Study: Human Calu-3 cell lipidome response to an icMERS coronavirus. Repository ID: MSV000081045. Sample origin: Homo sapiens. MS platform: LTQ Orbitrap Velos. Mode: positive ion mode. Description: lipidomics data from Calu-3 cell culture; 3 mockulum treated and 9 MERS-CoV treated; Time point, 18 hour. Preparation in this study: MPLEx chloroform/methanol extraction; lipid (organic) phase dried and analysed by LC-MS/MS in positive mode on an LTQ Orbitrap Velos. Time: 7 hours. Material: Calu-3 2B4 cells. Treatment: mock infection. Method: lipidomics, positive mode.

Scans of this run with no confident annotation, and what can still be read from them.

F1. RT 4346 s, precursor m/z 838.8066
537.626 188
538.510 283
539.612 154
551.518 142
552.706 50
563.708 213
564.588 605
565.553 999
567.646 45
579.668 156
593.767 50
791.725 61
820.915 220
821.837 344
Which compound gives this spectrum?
Ion formula probably C53H106NO5+. What was isolated is the M+2 isotope of that ion.

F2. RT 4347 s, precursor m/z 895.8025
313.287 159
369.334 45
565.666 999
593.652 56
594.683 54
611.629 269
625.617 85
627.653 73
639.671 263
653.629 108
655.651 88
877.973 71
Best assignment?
Ion formula C59H107O5+; adduct and structure open. This scan alone may not settle the call.

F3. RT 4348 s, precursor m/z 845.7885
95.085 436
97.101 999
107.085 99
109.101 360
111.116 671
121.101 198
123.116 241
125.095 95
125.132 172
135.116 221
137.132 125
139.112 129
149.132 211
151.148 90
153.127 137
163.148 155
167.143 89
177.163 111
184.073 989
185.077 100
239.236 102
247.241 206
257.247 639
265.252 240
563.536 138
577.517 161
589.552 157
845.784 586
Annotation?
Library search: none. No formula scored well. By mass alone: 167.143 C11H19O+, 163.148 C12H19+, 153.127 C10H17O+, 151.148 C11H19+, 149.132 C11H17+, 139.112 C9H15O+, 137.132 C10H17+, 135.116 C10H15+, 125.132 C9H17+, 125.095 C8H13O+, 123.116 C9H15+, 121.101 C9H13+, 111.116 C8H15+, 109.101 C8H13+, 107.085 C8H11+, 97.101 C7H13+, 95.085 C7H11+.

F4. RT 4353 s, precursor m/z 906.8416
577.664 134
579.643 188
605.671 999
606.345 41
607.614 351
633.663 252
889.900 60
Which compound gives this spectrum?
Ion formula probably C57H112NO6+. This scan alone may not settle the call.

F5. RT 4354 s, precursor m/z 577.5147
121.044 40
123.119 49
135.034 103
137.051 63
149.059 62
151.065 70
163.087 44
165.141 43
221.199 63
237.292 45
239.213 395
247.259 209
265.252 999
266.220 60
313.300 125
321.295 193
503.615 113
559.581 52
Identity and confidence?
Ion formula probably C37H69O4+.

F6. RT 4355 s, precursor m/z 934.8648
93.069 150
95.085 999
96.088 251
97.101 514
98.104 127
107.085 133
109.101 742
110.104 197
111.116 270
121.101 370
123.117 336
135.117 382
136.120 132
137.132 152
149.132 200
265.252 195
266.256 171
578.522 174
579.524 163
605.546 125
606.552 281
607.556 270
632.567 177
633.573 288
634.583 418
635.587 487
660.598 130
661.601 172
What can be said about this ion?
Ion formula probably C59H114NO6+.

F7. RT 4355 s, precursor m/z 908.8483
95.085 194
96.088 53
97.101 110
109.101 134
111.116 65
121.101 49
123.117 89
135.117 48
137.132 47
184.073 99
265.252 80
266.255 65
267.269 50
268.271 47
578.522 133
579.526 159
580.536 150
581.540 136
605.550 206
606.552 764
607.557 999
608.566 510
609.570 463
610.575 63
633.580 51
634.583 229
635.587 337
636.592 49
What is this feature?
Ion formula probably C57H112NO6+. What was isolated is the M+2 isotope of that ion.

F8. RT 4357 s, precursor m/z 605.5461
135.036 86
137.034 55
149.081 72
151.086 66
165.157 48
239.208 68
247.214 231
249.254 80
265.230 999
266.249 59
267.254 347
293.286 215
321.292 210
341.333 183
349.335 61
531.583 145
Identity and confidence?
Ion formula probably C39H73O4+. This scan alone may not settle the call.

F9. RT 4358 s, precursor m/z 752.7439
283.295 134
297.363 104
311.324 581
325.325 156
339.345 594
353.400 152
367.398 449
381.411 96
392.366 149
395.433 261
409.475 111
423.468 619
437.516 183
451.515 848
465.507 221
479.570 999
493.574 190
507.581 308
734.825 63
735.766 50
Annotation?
Ion formula probably C48H98NO4+. This scan alone may not settle the call. Some main peaks are unassigned, so the spectrum may be mixed.

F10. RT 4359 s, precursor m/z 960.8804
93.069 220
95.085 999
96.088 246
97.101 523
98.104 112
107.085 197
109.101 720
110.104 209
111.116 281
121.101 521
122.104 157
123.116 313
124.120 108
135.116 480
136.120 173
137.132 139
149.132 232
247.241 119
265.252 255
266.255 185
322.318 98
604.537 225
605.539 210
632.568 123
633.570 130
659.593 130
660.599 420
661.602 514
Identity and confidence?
Ion formula probably C61H116NO6+.

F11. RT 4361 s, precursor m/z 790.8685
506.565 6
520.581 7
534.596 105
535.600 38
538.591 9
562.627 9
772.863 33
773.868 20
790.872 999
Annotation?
[M+H]+ of C54H111NO; a weak lead is N,N-dioctadecyloctadecan-1-amine oxide, CCCCCCCCCCCCCCCCCC[N+]([O-])(CCCCCCCCCCCCCCCCCC)CCCCCCCCCCCCCCCCCC or something close to it. Estimated probability 0.60.
Annotated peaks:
  790.872 C54H112NO+ precursor
  772.863 C54H110N+ loss of H2O
  562.627 C39H80N+
  538.591 C36H76NO+
  534.596 C37H76N+
  520.581 C36H74N+
  506.565 C35H72N+
Possible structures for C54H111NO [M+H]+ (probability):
  N,N-dioctadecyloctadecan-1-amine oxide, CCCCCCCCCCCCCCCCCC[N+]([O-])(CCCCCCCCCCCCCCCCCC)CCCCCCCCCCCCCCCCCC: 60%
  other: 40%

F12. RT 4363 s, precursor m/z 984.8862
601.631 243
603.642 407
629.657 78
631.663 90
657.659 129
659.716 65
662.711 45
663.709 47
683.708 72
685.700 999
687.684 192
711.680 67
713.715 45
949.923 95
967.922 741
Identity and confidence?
Ion formula probably C63H118NO6+. This scan alone may not settle the call.

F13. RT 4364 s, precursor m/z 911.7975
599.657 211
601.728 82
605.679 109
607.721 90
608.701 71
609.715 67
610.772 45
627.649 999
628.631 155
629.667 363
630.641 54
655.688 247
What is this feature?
Ion formula C57H108NaO6+; adduct and structure open. This scan alone may not settle the call.

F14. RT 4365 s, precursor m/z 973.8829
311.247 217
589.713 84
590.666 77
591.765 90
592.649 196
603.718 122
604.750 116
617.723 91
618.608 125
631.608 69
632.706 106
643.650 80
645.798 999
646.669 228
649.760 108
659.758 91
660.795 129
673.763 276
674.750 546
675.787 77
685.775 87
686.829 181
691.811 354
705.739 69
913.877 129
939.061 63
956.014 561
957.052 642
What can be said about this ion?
Ion formula probably C61H117N2O6+. Another ion of the same compound would help confirm this.

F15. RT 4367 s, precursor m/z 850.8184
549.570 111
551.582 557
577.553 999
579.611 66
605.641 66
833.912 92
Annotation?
Ion formula probably C54H108NO5+. This scan alone may not settle the call. Estimated probability 0.75.
Annotated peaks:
  577.553 C38H73O3+

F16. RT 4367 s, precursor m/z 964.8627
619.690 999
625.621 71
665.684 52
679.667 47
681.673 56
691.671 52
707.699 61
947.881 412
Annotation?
Ion formula probably C63H114NO5+. This scan alone may not settle the call.

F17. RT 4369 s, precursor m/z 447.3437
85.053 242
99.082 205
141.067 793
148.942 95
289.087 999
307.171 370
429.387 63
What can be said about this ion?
Ion formula probably C28H47O4+. This scan alone may not settle the call. Some main peaks are unassigned, so the spectrum may be mixed.

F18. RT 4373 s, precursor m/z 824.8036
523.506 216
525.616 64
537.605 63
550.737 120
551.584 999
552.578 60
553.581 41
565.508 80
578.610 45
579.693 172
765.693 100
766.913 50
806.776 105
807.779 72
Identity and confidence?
Ion formula probably C52H106NO5+. This scan alone may not settle the call.

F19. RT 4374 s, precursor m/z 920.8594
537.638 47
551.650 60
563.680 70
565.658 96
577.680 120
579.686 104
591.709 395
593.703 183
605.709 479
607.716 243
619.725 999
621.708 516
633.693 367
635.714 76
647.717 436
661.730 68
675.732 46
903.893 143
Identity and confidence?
Ion formula probably C58H114NO6+. This scan alone may not settle the call.
